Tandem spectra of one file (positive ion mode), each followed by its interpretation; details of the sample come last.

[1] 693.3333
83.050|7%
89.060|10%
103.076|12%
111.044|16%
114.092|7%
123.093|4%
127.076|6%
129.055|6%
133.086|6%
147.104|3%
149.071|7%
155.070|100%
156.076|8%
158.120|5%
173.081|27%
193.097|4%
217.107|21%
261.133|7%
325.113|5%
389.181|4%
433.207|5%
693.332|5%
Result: Peaks explained: 217.107 C10H17O5+, 111.044 C6H7O2+, 103.076 C5H11O2+. Ion C32H53O16+, likely [M+H]+ of C32H52O16; structure open. Retention time: 253 s.

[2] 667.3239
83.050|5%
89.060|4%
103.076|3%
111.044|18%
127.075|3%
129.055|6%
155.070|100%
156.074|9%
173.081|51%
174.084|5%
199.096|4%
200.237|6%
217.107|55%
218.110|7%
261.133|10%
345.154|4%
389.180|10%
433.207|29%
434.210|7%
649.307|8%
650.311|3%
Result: Ion C30H51O16+, likely [M+H]+ of C30H50O16; structure open. Class: Carboxylic acids and derivatives. A better scan would help confirm this. Retention time: 254 s.

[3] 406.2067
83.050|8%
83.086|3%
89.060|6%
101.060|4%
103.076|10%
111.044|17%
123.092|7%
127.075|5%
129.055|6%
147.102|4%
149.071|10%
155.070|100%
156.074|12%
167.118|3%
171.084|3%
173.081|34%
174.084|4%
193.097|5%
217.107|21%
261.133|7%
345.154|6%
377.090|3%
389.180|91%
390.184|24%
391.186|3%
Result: [M+NH4]+ of C18H28O9; a weak lead is 1,4,7,14,17-pentaoxacyclotricosane-8,13,18,23-tetrone, O=C1CCCCC(=O)OCCOC(=O)CCCCC(=O)OCCOCCO1 or something close to it. Retention time: 255 s.
Ranked candidates for C18H28O9 [M+NH4]+: 1,4,7,14,17-pentaoxacyclotricosane-8,13,18,23-tetrone, O=C1CCCCC(=O)OCCOC(=O)CCCCC(=O)OCCOCCO1 (36%) | other (64%)

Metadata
Organism: Homo sapiens
MS platform: Q Exactive
Study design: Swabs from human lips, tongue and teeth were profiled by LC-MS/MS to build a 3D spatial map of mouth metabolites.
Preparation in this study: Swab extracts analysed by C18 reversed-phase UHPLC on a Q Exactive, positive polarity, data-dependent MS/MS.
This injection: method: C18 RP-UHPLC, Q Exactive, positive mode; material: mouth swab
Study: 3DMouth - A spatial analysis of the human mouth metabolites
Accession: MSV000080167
